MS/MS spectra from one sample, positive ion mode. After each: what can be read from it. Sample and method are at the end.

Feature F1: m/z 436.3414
1) {149.023, 100} "C8H5O3+"
2) {71.086, 22} "C5H11+"
3) {167.034, 16} "C8H7O4+"
4) {89.060, 14}
5) {57.071, 14} "C4H9+"
6) {394.348, 10}
7) {81.070, 8} "C6H9+"
8) {436.345, 8} "C26H46NO4+ precursor"
9) {67.055, 7} "C5H7+"
10) {69.070, 7} "C5H9+"
11) {95.086, 7} "C7H11+"
12) {419.371, 6}
13) {279.159, 6}
14) {391.283, 3}
15) {109.101, 3}
16) {133.086, 3}
17) {195.123, 2}
18) {59.061, 2}
ID: Ion C26H46NO4+, likely [M+NH4]+ of C26H42O4; structure open. Observed at 6.8 min.

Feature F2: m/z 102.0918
1) {59.050, 100} "C3H7O+ (C2H5N lost)"
2) {61.029, 46}
3) {53.003, 32}
4) {74.097, 24} "C4H12N+ (CO lost)"
5) {60.045, 18} "C2H6NO+ (C3H6 lost)"
6) {102.092, 13} "C5H12NO+ precursor"
7) {58.066, 10} "C3H8N+ (C2H4O lost)"
8) {60.053, 9}
9) {84.089, 5}
10) {72.082, 4} "C4H10N+ (CH2O lost)"
11) {67.990, 4}
12) {84.081, 3}
13) {55.019, 2}
14) {60.082, 2}
ID: Ion formula probably C5H12NO+. Observed at 6.8 min.

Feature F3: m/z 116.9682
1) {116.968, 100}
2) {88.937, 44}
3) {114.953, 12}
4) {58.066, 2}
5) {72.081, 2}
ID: Likely inorganic or metal-containing ion. Observed at 6.7 min.

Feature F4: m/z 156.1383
1) {58.066, 100} "C3H8N+ (C6H10O lost)"
2) {98.097, 98} "C6H12N+ (C3H6O lost)"
3) {156.138, 68} "C9H18NO+ precursor"
4) {96.081, 7} "C6H10N+ (C3H8O lost)"
5) {114.952, 5}
6) {81.071, 4} "C6H9+ (C3H9NO lost)"
7) {99.081, 4} "C6H11O+ (C3H7N lost)"
8) {99.100, 3}
9) {70.066, 3}
10) {59.069, 2}
11) {97.076, 2}
ID: Tentatively Triacetonamine, CC1(C)CC(=O)CC(C)(C)N1 (C9H17NO, [M+H]+). Observed at 6.6 min.
Possible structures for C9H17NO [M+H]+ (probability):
  Triacetonamine, CC1(C)CC(=O)CC(C)(C)N1: 66%
  other: 34%

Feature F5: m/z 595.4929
1) {81.070, 100} "C6H9+"
2) {95.086, 82} "C7H11+"
3) {121.101, 65} "C9H13+"
4) {69.071, 63} "C5H9+"
5) {577.484, 61} "C36H65O5+ (H2O lost)"
6) {67.055, 53} "C5H7+"
7) {559.472, 52} "C36H63O4+ (2 H2O lost)"
8) {139.112, 51} "C9H15O+"
9) {97.102, 45} "C7H13+"
10) {93.070, 43} "C7H9+"
11) {203.128, 43} "C10H19O4+"
12) {83.086, 39} "C6H11+"
13) {109.102, 36} "C8H13+"
14) {435.345, 28}
15) {107.086, 27} "C8H11+"
16) {123.117, 25} "C9H15+"
17) {59.061, 23}
18) {316.201, 23}
19) {375.363, 22} "C26H47O+"
20) {79.055, 21} "C6H7+"
21) {133.101, 20} "C10H13+"
22) {391.358, 19} "C26H47O2+"
ID: Ion formula probably C36H67O6+. Observed at 6.8 min.

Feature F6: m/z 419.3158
1) {149.023, 100} "C8H5O3+"
2) {71.086, 96} "C5H11+"
3) {85.102, 52} "C6H13+"
4) {57.071, 34} "C4H9+"
5) {219.175, 22} "C15H23O+"
6) {127.148, 8} "C9H19+"
7) {124.112, 8}
8) {67.055, 5} "C5H7+"
9) {63.992, 4}
ID: Ion C26H43O4+, likely [M+H]+ of C26H42O4; structure open. Likely class: Benzene and substituted derivatives. Observed at 6.7 min.
Possible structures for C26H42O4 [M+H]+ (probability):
  Diisononyl phthalate, CC(C)CCCCCCOC(=O)c1ccccc1C(=O)OCCCCCCC(C)C: 30%
  Bis(3,5,5-trimethylhexyl) phthalate, CC(CCOC(=O)c1ccccc1C(=O)OCCC(C)CC(C)(C)C)CC(C)(C)C: 5%
  bis(2,4-dimethylheptyl) benzene-1,2-dicarboxylate, CCCC(C)CC(C)COC(=O)c1ccccc1C(=O)OCC(C)CC(C)CCC: 3%
  other: 62%

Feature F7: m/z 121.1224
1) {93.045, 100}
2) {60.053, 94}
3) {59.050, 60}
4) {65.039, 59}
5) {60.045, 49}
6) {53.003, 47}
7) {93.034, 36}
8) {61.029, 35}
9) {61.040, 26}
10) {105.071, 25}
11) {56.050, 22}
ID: Formula: undetermined. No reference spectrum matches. Observed at 6.7 min.

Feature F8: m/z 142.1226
1) {84.081, 100} "C5H10N+ (C3H6O lost)"
2) {142.123, 57} "C8H16NO+ precursor"
3) {58.066, 35} "C3H8N+ (C5H8O lost)"
4) {72.045, 8} "C3H6NO+ (C5H10 lost)"
5) {71.061, 6}
6) {85.085, 3}
7) {67.055, 2}
8) {83.086, 2}
9) {99.081, 2}
ID: Ion C8H16NO+, likely [M+H]+ of C8H15NO; structure open. Observed at 6.8 min.

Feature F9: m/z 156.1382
1) {98.097, 100} "C6H12N+ (C3H6O lost)"
2) {58.066, 91} "C3H8N+ (C6H10O lost)"
3) {156.138, 62} "C9H18NO+ precursor"
4) {114.953, 6}
5) {96.081, 5} "C6H10N+ (C3H8O lost)"
6) {99.081, 5} "C6H11O+ (C3H7N lost)"
7) {81.070, 4} "C6H9+ (C3H9NO lost)"
8) {97.076, 4}
9) {70.066, 4}
10) {99.100, 3}
ID: Tentatively Triacetonamine, CC1(C)CC(=O)CC(C)(C)N1 (C9H17NO, [M+H]+). Observed at 6.8 min.
Possible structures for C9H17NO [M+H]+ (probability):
  Triacetonamine, CC1(C)CC(=O)CC(C)(C)N1: 66%
  other: 34%

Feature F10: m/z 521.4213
1) {326.378, 100}
2) {327.381, 45}
3) {521.421, 34} "C32H57O5+ precursor"
4) {503.408, 29}
5) {81.070, 25} "C6H9+"
6) {95.086, 24} "C7H11+"
7) {69.071, 23} "C5H9+"
8) {89.060, 20}
9) {67.055, 19} "C5H7+"
10) {83.086, 17} "C6H11+"
11) {195.036, 17}
12) {101.060, 17} "C5H9O2+"
13) {184.073, 17} "C9H12O4+•"
14) {111.044, 16} "C6H7O2+"
15) {97.101, 15} "C7H13+"
16) {391.354, 12}
17) {93.070, 12} "C7H9+"
18) {109.101, 12} "C8H13+"
19) {121.101, 11} "C9H13+"
20) {133.086, 11}
21) {55.055, 10} "C4H7+"
22) {485.397, 10}
ID: Ion formula probably C32H57O5+. This scan alone may not settle the call. Observed at 6.7 min.

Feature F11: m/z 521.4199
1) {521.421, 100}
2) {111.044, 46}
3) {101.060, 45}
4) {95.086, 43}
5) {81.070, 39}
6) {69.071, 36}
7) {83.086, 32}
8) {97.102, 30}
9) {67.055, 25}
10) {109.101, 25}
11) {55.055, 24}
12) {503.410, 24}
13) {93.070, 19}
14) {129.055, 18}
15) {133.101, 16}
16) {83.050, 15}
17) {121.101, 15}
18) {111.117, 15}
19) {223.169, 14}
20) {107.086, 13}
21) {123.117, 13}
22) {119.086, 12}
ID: Neutral losses: H2O to 503.410. Fragments with one fitting formula: 133.101 C10H13+, 129.055 C6H9O3+, 123.117 C9H15+, 121.101 C9H13+, 119.086 C9H11+, 111.117 C8H15+, 111.044 C6H7O2+, 109.101 C8H13+, 107.086 C8H11+, 101.060 C5H9O2+, 97.102 C7H13+, 95.086 C7H11+, 93.070 C7H9+, 83.086 C6H11+, 83.050 C5H7O+, 81.070 C6H9+, 69.071 C5H9+, 67.055 C5H7+. Formula: undetermined. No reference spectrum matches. Observed at 6.9 min.

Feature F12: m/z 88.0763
1) {88.076, 100} "C4H10NO+ precursor"
2) {70.066, 28} "C4H8N+ (H2O lost)"
3) {72.045, 12} "C3H6NO+ (CH4 lost)"
4) {72.999, 2}
5) {72.081, 1}
ID: Ion C4H10NO+, likely [M+H]+ of C4H9NO; structure open. Observed at 6.9 min.

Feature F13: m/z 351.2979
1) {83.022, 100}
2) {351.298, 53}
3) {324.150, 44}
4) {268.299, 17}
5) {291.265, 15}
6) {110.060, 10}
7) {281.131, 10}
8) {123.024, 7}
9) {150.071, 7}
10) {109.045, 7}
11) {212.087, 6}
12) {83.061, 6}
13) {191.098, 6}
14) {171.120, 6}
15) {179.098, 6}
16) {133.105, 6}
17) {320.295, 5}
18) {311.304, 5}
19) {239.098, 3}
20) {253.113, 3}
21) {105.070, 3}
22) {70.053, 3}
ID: Fragments with one fitting formula: 110.060 C6H8NO+, 83.061 C4H7N2+. Formula: undetermined. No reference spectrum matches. Observed at 6.9 min.

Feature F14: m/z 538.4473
1) {521.421, 100} "C32H57O5+ (NH3 lost)"
2) {59.061, 31}
3) {95.086, 30} "C7H11+"
4) {83.086, 28} "C6H11+"
5) {101.060, 27} "C5H9O2+"
6) {81.070, 27} "C6H9+"
7) {69.071, 26} "C5H9+"
8) {97.102, 25} "C7H13+"
9) {67.055, 24} "C5H7+"
10) {503.410, 21} "C32H55O4+ (H2O + NH3 lost)"
11) {109.101, 21} "C8H13+"
12) {111.044, 18} "C6H7O2+"
13) {62.983, 18}
14) {55.055, 16} "C4H7+"
15) {87.045, 14} "C4H7O2+"
16) {522.423, 13}
17) {287.159, 13}
18) {121.101, 13} "C9H13+"
19) {111.117, 13} "C8H15+"
20) {93.070, 12} "C7H9+"
21) {135.117, 12} "C10H15+"
22) {107.086, 11} "C8H11+"
ID: Ion formula probably C32H60NO5+. This scan alone may not settle the call. Observed at 6.8 min.

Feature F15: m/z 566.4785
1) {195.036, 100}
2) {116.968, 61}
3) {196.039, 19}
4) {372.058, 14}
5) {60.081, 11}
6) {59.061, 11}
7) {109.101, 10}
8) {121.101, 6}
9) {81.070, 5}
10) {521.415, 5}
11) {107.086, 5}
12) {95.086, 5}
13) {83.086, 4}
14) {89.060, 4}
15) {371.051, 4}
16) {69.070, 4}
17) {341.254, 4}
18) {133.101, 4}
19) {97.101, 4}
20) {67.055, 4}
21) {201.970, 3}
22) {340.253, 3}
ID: Ion formula probably C34H64NO5+. This scan alone may not settle the call. Much of the strong signal is not assigned to this ion. Observed at 6.7 min.

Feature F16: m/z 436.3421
1) {149.023, 100} "C8H5O3+"
2) {71.086, 18} "C5H11+"
3) {167.034, 13} "C8H7O4+"
4) {57.071, 10} "C4H9+"
5) {279.158, 6}
6) {89.060, 4}
ID: Ion C26H46NO4+, likely [M+NH4]+ of C26H42O4; structure open. Observed at 6.6 min.
Possible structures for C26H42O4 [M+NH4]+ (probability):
  Dinonyl phthalate, CCCCCCCCCOC(=O)c1ccccc1C(=O)OCCCCCCCCC: 11%
  Octyl decyl phthalate, CCCCCCCCCCOC(=O)c1ccccc1C(=O)OCCCCCCCC: 5%
  1-O-heptyl 2-O-undecyl benzene-1,2-dicarboxylate, CCCCCCCCCCCOC(=O)c1ccccc1C(=O)OCCCCCCC: 4%
  bis(2-ethylheptyl) benzene-1,2-dicarboxylate, CCCCCC(CC)COC(=O)c1ccccc1C(=O)OCC(CC)CCCCC: 3%
  other: 77%

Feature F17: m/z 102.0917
1) {59.050, 100} "C3H7O+ (C2H5N lost)"
2) {74.097, 51} "C4H12N+ (CO lost)"
3) {61.029, 42}
4) {60.045, 22} "C2H6NO+ (C3H6 lost)"
5) {58.066, 19} "C3H8N+ (C2H4O lost)"
6) {53.003, 17}
7) {102.092, 16} "C5H12NO+ precursor"
8) {72.081, 10} "C4H10N+ (CH2O lost)"
9) {60.053, 10}
10) {84.089, 7}
11) {60.081, 7} "C3H10N+ (C2H2O lost)"
12) {67.990, 2}
ID: Ion formula probably C5H12NO+. May be an in-source fragment. Observed at 6.6 min.

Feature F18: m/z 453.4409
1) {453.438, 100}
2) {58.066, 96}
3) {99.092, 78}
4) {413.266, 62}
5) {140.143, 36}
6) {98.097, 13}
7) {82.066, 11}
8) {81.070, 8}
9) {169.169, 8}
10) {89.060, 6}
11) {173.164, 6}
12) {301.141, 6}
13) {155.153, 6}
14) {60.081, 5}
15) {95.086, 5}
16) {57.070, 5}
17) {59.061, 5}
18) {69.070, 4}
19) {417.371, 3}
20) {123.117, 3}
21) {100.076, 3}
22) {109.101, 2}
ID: Fragments with one fitting formula: 140.143 C9H18N+, 99.092 C5H11N2+, 98.097 C6H12N+, 89.060 C4H9O2+, 82.066 C5H8N+, 81.070 C6H9+, 60.081 C3H10N+. Formula: undetermined. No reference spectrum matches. Observed at 6.6 min.

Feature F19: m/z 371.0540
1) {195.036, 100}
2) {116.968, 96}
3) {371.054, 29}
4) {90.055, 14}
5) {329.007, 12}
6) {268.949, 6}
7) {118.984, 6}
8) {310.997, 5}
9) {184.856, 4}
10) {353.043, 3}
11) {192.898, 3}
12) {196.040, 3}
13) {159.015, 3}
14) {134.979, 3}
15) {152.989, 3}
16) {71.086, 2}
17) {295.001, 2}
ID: Likely metal adduct ion. Observed at 6.9 min.

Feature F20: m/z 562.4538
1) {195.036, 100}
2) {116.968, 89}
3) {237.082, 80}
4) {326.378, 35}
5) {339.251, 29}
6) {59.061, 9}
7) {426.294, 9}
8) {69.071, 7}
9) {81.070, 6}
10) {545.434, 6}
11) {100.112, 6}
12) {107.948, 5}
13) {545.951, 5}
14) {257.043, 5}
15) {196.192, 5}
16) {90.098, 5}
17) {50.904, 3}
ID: Fragments with one fitting formula: 100.112 C6H14N+, 81.070 C6H9+, 69.071 C5H9+, 59.061 C2H7N2+. Formula: undetermined. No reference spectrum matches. Observed at 6.7 min.

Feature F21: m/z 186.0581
1) {186.058, 100} "C8H12NO2S+ precursor"
2) {84.960, 14}
3) {106.065, 14} "C7H8N+ (CH4O2S lost)"
4) {168.047, 5} "C8H10NOS+ (H2O lost)"
5) {93.058, 4} "C6H7N+•"
6) {102.971, 2}
7) {88.022, 2} "C3H6NS+ (C5H6O2 lost)"
8) {130.159, 1}
9) {125.986, 1}
ID: Ion formula probably C8H12NO2S+. The call may need more than this one scan. Observed at 6.8 min.

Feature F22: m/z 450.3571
1) {60.082, 100}
2) {149.023, 23} "C8H5O3+"
3) {59.061, 15}
4) {89.060, 7}
5) {71.086, 7} "C5H11+"
6) {195.123, 6}
7) {57.071, 4} "C4H9+"
8) {167.034, 4} "C8H7O4+"
9) {73.029, 2}
ID: Ion formula probably C27H48NO4+. Another ion of the same compound would help confirm this. Observed at 6.7 min.

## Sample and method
Sample origin: Homo sapiens
Mass spectrometer: Q-Exactive MS
Study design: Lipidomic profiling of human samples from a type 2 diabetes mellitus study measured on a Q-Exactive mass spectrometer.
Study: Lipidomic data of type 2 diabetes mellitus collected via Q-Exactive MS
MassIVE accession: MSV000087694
